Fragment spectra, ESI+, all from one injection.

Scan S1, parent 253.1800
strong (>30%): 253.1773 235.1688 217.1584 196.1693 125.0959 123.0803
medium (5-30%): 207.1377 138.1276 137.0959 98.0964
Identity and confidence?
Ion C15H25O3+, likely [M+H]+ of C15H24O3; structure open. Confidence 0.84. RT = 6.1 min.
Fragment ions: 123.0803 C8H11O+; 125.0959 C8H13O+; 137.0959 C9H13O+; 207.1377 C13H19O2+; 217.1584 C15H21O+; 235.1688 C15H23O2+; 253.1773 precursor

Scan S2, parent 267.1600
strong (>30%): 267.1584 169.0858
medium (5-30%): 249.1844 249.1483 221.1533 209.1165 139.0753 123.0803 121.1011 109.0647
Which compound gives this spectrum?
Ion C15H23O4+, likely [M+H]+ of C15H22O4; structure open. Confidence 0.86. RT = 6.1 min.
Fragment ions: 109.0647 C7H9O+; 121.1011 C9H13+; 123.0803 C8H11O+; 139.0753 C8H11O2+; 169.0858 C9H13O3+; 209.1165 C12H17O3+; 221.1533 C14H21O2+; 249.1483 C15H21O3+; 267.1584 precursor

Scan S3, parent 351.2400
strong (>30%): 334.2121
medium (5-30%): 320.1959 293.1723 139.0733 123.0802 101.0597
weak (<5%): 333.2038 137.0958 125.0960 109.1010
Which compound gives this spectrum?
Losses from the precursor: NH3 to 334.2121. Tentative formulas, best first: C18H31N4O3+ 0.83; C21H32N2NaO+ 0.09. If right, neutral C18H30N4O3, [M+H]+. If C18H31N4O3+: peaks explained: 334.2121 C18H28N3O3+, 320.1959 C17H26N3O3+, 137.0958 C9H13O+, 125.0960 C8H13O+, 123.0802 C8H11O+, 109.1010 C8H13+, 101.0597 C5H9O2+. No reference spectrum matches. RT = 6.1 min

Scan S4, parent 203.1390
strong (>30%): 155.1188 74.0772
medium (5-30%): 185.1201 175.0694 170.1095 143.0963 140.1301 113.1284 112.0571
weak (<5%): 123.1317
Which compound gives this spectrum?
Best ion formula, uncertain: C9H19N2O3+. Much of the strong signal is not assigned to this ion. RT = 6.3 min

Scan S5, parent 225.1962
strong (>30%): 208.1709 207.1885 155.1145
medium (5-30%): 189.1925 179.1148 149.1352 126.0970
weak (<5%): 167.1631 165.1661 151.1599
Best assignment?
Best ion formula, uncertain: C13H25N2O+. Much of the strong signal is not assigned to this ion. RT = 6.3 min

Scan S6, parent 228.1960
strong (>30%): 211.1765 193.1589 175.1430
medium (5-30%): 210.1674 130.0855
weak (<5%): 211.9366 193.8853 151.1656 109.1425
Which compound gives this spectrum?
Best ion formula, uncertain: C13H26NO2+. Much of the strong signal is not assigned to this ion. RT = 6.3 min

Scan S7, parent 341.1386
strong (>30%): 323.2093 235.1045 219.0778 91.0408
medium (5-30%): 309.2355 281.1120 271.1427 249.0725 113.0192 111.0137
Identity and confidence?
Best ion formula, uncertain: C20H21O5+. This scan alone may not settle the call. Much of the strong signal is not assigned to this ion. RT = 6.3 min

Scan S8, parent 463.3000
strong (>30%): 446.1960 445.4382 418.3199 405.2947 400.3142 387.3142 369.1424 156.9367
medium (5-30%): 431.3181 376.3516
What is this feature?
No confident formula. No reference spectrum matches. RT = 6.4 min

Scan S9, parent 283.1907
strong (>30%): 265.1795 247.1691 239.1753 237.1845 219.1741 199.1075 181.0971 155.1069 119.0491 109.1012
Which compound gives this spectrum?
Best ion formula, uncertain: C16H27O4+. Confidence 0.90. RT = 6.4 min.
Fragment ions: 109.1012 C8H13+; 119.0491 C8H7O+; 155.1069 C9H15O2+; 219.1741 C15H23O+; 237.1845 C15H25O2+; 247.1691 C16H23O2+; 265.1795 C16H25O3+

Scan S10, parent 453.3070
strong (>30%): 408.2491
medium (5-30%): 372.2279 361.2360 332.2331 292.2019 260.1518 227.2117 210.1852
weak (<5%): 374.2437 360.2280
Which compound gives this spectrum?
Losses from the precursor: C2H7N to 408.2491. Tentative formulas, best first: C23H41N4O5+ 0.15. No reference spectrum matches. RT = 6.5 min

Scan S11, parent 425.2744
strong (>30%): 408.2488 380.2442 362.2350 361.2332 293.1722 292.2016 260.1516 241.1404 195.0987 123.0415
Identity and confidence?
Losses from the precursor: NH3 to 408.2488. No confident formula. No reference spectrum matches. RT = 6.5 min

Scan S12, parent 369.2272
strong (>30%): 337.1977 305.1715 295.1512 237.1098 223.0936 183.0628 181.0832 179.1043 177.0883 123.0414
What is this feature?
No confident formula. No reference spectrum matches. RT = 6.5 min

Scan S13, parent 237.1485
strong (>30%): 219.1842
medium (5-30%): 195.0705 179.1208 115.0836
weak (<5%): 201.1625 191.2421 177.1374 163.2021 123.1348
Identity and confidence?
Composition C14H21O3+; not identified further. This scan alone may not settle the call. Much of the strong signal is not assigned to this ion. RT = 6.6 min

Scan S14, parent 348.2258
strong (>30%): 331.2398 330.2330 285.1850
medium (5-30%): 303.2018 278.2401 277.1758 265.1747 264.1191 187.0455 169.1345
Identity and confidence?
Low-mass fragments fit 169.1345 C9H17N2O+. No confident formula. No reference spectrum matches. RT = 6.6 min

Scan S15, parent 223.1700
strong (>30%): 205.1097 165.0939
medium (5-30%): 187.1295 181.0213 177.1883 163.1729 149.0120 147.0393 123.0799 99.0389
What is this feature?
Composition C14H23O2+; not identified further. This scan alone may not settle the call. Much of the strong signal is not assigned to this ion. RT = 6.6 min

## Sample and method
Organism or sample type: Homo sapiens
Instrument: LTQ Orbitrap Velos
Sample: method: lipidomics LC-MS/MS positive mode, HSS T3 column, LTQ Orbitrap Velos; treatment: icMERS-CoV infection; material: primary human airway epithelial cells; time: 0 h
Project: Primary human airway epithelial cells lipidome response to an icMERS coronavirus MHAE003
